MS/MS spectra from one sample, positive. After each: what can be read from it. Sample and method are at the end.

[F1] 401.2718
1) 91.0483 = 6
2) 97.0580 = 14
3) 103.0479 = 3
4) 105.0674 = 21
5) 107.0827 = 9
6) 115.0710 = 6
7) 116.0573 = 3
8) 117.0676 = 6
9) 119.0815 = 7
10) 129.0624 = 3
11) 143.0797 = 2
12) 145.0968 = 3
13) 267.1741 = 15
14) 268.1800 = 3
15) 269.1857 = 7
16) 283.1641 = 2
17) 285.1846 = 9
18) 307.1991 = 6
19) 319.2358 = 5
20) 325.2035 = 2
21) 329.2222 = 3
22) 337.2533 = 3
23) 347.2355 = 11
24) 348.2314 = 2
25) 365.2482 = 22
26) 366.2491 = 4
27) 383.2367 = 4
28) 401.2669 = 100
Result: Ion formula probably C25H37O4+. RT = 12.4 min

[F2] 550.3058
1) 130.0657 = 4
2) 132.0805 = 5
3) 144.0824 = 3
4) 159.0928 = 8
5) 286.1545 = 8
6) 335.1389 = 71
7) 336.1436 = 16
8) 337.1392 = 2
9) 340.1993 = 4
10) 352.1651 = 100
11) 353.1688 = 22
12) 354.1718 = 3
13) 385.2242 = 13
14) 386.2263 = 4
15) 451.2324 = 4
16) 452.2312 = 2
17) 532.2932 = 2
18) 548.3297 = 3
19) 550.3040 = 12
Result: Unknown. RT = 12.4 min

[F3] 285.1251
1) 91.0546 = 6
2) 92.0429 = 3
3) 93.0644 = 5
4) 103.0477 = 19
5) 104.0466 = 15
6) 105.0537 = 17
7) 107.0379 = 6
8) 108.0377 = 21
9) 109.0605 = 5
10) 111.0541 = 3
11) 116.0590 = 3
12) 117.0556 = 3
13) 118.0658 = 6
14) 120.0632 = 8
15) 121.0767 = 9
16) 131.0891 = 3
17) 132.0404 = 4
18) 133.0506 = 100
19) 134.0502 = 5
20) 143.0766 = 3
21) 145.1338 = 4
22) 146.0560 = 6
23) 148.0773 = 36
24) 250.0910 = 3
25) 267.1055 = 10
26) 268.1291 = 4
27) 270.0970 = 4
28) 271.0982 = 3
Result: Ion formula probably C16H17N2O3+. Much of the strong signal is not assigned to this ion. RT = 12.5 min

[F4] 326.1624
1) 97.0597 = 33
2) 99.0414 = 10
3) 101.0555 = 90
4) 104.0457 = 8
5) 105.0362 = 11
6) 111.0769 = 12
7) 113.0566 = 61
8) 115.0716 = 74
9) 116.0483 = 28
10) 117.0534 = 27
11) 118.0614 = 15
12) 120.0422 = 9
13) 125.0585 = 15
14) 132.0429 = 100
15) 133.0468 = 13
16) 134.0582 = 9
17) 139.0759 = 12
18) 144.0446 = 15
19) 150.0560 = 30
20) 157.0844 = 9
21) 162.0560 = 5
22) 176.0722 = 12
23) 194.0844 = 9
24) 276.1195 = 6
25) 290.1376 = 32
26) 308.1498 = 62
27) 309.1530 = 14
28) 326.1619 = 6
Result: Precursor loses H2O to 308.1498. Fragments with one fitting formula: 117.0534 C5H9O3+. RT = 12.6 min

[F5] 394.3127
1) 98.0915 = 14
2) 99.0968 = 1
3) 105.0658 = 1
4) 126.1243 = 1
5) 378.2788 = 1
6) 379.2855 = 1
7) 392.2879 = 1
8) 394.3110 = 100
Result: The ion is C27H40NO+. RT = 12.6 min

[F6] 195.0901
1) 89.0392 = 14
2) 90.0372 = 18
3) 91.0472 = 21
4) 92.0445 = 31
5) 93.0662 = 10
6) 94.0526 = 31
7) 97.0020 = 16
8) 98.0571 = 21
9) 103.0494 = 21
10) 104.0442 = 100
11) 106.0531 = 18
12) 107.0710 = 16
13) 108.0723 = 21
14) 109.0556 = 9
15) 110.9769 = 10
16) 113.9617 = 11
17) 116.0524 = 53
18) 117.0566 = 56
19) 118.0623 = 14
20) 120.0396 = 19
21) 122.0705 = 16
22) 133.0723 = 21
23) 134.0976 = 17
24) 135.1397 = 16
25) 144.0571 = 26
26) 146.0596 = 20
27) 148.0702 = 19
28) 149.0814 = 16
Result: Fragments with one fitting formula: 103.0494 C3H7N2O2+, 89.0392 C7H5+. RT = 12.7 min

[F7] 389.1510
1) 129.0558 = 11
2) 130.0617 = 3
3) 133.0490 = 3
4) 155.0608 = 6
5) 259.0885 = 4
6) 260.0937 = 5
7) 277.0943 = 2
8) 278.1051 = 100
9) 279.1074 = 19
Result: Ranked ion formulas (unconfirmed): C23H21N2O4+ (score 0.55, explains 90%). If C23H21N2O4+: fragment formulas: 260.0937 C14H14NO4+, 259.0885 C17H11N2O+, 155.0608 C10H7N2+, 129.0558 C6H9O3+. RT = 12.8 min

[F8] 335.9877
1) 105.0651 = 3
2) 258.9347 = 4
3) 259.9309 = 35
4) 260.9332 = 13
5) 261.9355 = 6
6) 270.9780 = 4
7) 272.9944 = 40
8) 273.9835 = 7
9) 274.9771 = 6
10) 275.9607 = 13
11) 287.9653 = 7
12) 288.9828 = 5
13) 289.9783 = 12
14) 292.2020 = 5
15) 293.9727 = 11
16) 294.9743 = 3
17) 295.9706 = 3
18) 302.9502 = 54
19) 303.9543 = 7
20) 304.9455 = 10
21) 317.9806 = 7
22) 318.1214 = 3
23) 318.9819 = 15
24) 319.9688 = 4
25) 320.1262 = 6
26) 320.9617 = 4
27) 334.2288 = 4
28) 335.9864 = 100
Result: Likely inorganic or metal-containing ion. RT = 12.8 min

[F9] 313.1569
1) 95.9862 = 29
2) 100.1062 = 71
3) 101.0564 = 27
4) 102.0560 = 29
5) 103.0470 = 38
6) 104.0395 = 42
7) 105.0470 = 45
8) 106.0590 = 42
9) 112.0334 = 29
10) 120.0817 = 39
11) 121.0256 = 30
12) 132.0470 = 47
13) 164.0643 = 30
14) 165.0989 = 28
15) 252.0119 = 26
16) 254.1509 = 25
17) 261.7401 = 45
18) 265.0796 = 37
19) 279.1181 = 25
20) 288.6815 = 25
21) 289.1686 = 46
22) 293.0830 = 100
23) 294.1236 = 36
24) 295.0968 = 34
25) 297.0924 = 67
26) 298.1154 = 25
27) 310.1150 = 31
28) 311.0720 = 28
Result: Fragments with one fitting formula: 120.0817 C8H10N+, 102.0560 C4H8NO2+. RT = 12.9 min

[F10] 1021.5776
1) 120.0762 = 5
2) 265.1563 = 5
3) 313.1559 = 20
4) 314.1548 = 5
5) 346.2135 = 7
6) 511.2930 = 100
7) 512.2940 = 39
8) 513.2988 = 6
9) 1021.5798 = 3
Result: Likely formula C28H38N4O5 ([2M+H]+, ion C56H77N8O10+). This ion alone may not settle the call. RT = 12.9 min.
Fragment ions: 120.0762 = C3H10N3O2+ | 265.1563 = C14H21N2O3+ | 346.2135 = C19H28N3O3+ | 1021.5798 = precursor

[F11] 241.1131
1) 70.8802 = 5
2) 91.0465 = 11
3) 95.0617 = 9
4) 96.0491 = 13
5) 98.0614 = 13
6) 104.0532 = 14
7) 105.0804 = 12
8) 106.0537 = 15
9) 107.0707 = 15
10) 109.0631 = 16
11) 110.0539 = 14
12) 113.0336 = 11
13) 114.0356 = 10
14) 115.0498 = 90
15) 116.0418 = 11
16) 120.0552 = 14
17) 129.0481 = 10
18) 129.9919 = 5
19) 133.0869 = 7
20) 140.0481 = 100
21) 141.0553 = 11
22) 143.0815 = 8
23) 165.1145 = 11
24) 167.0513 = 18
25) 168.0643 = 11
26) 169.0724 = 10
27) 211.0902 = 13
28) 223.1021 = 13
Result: Precursor loses H2O to 223.1021. Fragments with one fitting formula: 98.0614 C5H8NO+, 95.0617 C5H7N2+. RT = 13.0 min

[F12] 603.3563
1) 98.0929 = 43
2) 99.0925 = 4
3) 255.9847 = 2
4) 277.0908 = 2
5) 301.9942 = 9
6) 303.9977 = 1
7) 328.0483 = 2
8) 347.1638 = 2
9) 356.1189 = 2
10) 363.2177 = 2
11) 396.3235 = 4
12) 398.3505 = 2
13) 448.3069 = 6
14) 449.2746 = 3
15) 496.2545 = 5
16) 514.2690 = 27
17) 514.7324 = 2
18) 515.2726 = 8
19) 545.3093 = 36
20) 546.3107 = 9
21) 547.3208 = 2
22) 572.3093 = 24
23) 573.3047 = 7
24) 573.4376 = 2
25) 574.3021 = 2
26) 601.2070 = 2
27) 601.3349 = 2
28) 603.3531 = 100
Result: Precursor loses CH5N to 572.3093. Fragments with one fitting formula: 99.0925 C5H11N2+. RT = 13.0 min

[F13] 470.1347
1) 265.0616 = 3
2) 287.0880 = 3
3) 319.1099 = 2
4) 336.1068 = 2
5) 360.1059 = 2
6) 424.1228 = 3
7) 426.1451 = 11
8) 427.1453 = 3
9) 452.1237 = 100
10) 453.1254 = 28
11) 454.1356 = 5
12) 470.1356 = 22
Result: Precursor loses H2O to 452.1237, CO2 to 426.1451. RT = 13.1 min

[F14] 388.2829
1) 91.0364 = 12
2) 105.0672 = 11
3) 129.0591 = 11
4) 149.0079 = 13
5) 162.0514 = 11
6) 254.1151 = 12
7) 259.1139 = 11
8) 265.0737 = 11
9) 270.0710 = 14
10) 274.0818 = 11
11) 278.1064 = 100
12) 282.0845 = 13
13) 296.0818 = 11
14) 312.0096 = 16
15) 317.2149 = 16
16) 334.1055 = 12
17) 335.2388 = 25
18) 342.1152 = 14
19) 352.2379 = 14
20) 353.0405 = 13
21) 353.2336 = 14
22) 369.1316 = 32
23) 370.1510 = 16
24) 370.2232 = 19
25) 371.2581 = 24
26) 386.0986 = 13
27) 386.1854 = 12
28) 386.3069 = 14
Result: Ion formula probably C24H38NO3+. This scan alone may not settle the call. Much of the strong signal is not assigned to this ion. RT = 13.1 min

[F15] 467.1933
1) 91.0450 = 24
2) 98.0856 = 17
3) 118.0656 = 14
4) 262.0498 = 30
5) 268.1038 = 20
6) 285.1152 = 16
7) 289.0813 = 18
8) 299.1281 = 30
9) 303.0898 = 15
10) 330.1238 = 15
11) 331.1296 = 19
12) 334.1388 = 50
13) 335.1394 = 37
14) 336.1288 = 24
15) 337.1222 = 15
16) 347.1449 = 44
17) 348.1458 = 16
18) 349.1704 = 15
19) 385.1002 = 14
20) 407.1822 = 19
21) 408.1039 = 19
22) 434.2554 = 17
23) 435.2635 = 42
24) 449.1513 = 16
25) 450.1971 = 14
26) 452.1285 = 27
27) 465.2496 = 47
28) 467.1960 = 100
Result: Fragments with one fitting formula: 118.0656 C8H8N+. RT = 13.3 min

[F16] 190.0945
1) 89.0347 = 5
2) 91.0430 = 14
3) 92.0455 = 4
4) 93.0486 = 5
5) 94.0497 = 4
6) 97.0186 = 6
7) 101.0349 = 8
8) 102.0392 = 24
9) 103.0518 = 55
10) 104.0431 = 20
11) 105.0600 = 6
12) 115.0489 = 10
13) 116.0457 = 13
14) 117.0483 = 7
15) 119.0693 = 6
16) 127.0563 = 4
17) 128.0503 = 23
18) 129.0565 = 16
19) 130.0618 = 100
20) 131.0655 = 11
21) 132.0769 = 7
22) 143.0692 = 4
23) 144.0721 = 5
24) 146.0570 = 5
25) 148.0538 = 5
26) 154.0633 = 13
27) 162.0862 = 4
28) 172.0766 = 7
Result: Fragments with one fitting formula: 119.0693 C5H11O3+, 115.0489 C4H7N2O2+. RT = 13.3 min

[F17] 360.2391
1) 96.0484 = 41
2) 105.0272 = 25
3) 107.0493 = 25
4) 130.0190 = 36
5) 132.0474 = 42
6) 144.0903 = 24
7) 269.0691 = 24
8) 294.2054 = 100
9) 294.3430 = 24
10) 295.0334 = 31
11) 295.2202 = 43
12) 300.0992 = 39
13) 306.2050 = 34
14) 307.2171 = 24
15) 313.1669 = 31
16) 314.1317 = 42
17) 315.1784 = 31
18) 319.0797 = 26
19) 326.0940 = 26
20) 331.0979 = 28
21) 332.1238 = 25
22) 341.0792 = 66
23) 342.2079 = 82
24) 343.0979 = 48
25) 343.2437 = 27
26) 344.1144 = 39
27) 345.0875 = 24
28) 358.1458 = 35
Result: Precursor loses C2H7N to 315.1784, 3 H2O to 306.2050. RT = 13.4 min

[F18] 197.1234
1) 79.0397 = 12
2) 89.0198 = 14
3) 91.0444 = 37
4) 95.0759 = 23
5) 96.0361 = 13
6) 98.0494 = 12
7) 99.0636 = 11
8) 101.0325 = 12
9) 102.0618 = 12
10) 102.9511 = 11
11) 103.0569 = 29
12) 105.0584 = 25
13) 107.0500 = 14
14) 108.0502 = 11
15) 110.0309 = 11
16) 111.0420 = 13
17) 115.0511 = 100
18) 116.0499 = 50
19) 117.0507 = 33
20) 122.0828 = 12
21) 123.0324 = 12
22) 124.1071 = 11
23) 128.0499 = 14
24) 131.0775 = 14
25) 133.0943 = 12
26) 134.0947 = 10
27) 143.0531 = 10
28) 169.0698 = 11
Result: Not annotated. RT = 13.4 min

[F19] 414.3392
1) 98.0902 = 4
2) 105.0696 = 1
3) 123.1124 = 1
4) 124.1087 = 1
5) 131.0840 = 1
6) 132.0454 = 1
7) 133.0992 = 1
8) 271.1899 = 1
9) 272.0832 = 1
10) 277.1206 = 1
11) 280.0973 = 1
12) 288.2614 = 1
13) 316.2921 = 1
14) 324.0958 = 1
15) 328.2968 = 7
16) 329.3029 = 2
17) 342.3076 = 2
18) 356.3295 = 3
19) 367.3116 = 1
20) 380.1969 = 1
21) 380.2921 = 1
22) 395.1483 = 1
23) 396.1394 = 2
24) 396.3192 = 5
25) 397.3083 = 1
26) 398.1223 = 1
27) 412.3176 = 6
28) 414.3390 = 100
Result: Ion formula probably C27H44NO2+. RT = 13.4 min

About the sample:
The study covers: Salinispora, Pseudomonas stutzeri, Pseudomonas plecoglossicida, Bacillus velezensis
Mass spectrometer: micrOTOF-Q II
Preparation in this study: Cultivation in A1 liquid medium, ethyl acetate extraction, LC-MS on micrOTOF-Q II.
Medium: A1 liquid medium
Extract: ethyl acetate
Material: culture extract
Data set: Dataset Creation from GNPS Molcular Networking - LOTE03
